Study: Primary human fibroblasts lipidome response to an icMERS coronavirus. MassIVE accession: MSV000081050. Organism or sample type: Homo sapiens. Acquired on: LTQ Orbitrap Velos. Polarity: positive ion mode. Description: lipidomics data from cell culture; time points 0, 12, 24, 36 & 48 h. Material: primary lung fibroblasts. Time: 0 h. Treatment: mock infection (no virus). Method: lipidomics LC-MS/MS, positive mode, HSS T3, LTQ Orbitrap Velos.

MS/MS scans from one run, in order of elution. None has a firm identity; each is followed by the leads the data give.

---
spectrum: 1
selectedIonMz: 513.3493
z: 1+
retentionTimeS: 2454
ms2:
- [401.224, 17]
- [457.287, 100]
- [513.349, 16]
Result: Best ion formula, uncertain: C32H50O3P+.
Peak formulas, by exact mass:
401.224 C24H34O3P+ (loss of C8H16)
457.287 C28H42O3P+ (loss of C4H8)
513.349 precursor
Ranked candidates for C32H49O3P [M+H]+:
CC(C)COp1oc2c(C(C)(C)C)cc(C(C)(C)C)cc2c2cc(C(C)(C)C)cc(C(C)(C)C)c2o1: 12%
CCCCOp1oc2c(C(C)(C)C)cc(C(C)(C)C)cc2c2cc(C(C)(C)C)cc(C(C)(C)C)c2o1 (in silico): 8%
CC(C)COp1oc2c(CC(C)C)cc(CC(C)C)cc2c2cc(CC(C)C)cc(CC(C)C)c2o1: 4%
other: 76%

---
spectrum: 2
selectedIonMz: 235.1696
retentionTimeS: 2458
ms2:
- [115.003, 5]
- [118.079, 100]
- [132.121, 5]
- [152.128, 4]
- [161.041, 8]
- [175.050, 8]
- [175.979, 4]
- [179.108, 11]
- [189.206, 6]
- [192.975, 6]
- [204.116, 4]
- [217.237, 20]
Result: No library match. Formula: undetermined. Losses from the precursor: C4H8 to 179.108.

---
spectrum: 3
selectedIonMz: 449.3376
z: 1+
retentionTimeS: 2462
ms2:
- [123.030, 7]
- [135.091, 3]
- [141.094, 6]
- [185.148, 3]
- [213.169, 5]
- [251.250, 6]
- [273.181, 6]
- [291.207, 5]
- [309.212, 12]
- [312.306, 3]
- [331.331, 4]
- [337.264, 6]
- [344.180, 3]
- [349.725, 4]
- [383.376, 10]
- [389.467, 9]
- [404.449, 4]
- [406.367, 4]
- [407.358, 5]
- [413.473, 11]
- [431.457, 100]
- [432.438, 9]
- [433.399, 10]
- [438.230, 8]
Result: Best ion formula, uncertain: C26H45N2O4+. This scan alone may not settle the call. Some main peaks are unassigned, so the spectrum may be mixed.

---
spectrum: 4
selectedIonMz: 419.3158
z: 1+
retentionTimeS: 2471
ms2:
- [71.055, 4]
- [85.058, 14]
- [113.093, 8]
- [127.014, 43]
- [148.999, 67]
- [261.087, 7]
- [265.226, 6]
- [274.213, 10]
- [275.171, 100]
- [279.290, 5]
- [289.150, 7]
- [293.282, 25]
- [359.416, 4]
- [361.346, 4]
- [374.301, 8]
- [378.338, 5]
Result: Best ion formula, uncertain: C26H43O4+. Some main peaks are unassigned, so the spectrum may be mixed.

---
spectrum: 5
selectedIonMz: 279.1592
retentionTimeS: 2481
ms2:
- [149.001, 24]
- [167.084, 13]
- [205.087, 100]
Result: Best ion formula, uncertain: C16H23O4+.
Peak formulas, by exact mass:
205.087 C12H13O3+ (loss of C4H10O)

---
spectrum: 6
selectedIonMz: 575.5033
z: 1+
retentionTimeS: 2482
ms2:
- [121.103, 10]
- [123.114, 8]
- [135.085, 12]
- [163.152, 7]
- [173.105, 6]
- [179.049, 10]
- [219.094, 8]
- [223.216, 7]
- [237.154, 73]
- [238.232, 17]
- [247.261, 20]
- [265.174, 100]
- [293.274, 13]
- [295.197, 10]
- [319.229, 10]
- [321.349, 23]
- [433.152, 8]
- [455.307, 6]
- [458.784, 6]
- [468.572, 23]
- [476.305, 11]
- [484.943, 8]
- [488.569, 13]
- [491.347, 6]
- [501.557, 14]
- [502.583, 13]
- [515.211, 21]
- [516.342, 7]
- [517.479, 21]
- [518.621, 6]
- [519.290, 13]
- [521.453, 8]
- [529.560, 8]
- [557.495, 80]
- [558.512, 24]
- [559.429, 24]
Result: Best ion formula, uncertain: C37H67O4+. Some main peaks are unassigned, so the spectrum may be mixed.

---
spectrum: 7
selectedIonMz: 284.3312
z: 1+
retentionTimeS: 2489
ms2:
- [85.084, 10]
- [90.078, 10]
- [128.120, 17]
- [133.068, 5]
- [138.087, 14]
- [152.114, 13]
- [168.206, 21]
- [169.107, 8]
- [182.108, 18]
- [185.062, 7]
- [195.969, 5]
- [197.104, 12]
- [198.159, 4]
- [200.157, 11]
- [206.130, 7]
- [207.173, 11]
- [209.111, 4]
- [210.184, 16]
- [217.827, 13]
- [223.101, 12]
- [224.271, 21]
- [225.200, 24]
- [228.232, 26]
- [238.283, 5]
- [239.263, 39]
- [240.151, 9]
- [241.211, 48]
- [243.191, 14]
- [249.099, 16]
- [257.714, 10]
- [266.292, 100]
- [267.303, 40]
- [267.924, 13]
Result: Best ion formula, uncertain: C19H42N+. Some main peaks are unassigned, so the spectrum may be mixed.

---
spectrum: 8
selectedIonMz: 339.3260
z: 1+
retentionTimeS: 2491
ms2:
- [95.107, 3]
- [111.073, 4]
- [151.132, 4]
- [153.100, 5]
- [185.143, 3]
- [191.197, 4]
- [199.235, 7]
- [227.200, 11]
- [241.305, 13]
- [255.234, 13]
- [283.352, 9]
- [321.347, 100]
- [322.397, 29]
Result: Best ion formula, uncertain: C22H43O2+. Some main peaks are unassigned, so the spectrum may be mixed.

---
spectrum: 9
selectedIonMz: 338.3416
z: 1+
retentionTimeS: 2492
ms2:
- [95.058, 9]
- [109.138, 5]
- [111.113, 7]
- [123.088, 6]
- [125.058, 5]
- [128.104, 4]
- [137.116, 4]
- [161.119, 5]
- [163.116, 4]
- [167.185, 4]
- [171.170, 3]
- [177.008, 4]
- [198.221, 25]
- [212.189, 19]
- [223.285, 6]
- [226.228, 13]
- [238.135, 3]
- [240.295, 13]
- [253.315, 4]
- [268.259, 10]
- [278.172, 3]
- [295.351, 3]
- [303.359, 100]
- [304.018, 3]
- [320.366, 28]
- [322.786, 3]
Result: Ion formula C22H44NO+; adduct and structure open. This scan alone may not settle the call. Some main peaks are unassigned, so the spectrum may be mixed.

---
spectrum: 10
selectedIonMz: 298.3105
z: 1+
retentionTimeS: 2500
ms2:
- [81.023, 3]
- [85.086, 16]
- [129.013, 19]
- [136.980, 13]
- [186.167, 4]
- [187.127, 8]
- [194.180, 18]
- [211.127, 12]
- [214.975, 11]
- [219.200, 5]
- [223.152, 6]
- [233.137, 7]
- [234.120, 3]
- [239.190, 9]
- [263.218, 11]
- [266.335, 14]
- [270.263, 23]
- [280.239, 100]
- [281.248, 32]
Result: Ion formula C19H40NO+; adduct and structure open. Some main peaks are unassigned, so the spectrum may be mixed.

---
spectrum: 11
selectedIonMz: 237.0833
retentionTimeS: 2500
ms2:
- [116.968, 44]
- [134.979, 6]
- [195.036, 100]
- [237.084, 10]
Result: Reads as calcium adduct ion (CaC8H21O3S+).

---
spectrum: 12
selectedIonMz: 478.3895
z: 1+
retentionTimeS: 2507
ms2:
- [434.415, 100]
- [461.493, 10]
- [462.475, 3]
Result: Best ion formula, uncertain: C29H52NO4+. Some main peaks are unassigned, so the spectrum may be mixed.

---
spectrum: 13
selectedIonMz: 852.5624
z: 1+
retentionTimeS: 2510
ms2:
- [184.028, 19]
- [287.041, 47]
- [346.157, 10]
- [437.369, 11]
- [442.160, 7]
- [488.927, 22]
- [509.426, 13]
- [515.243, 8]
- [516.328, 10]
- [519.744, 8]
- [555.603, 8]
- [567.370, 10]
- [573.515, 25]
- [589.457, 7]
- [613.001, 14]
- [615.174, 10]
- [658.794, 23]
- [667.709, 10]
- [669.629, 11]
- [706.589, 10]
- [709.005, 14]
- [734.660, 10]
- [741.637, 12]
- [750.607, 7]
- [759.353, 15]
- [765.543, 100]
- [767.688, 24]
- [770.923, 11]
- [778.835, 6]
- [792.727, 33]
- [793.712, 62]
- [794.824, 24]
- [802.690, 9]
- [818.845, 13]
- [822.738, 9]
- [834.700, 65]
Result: Ion formula C43H83NO13P+; adduct and structure open. This ion alone may not settle the call. Some main peaks are unassigned, so the spectrum may be mixed.

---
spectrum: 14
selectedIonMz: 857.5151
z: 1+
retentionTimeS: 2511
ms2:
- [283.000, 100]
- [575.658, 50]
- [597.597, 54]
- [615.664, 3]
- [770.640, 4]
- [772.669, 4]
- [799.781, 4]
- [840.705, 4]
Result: Ion C43H79NaO13P+, likely [M+Na]+ of C43H79O13P; structure open. Class: Glycerophospholipids. This scan alone may not settle the call.

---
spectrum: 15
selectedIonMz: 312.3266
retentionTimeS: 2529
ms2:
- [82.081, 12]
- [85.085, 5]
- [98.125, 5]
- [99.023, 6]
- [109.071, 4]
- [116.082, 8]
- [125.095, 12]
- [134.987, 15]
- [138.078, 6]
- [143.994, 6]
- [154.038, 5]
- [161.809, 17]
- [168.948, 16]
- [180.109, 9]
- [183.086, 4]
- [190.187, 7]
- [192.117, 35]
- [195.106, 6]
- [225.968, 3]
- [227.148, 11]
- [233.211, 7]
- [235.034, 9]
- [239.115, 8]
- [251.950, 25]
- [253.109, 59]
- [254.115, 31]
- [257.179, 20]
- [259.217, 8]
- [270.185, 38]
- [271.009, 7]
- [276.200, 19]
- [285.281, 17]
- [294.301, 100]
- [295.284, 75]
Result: Best ion formula, uncertain: C20H42NO+. This scan alone may not settle the call. Some main peaks are unassigned, so the spectrum may be mixed.

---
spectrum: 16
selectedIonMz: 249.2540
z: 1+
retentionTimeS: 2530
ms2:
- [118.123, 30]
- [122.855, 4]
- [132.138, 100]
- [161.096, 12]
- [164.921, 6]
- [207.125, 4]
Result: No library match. Formula: undetermined. By mass alone: 132.138 C7H18NO+, 118.123 C6H16NO+.
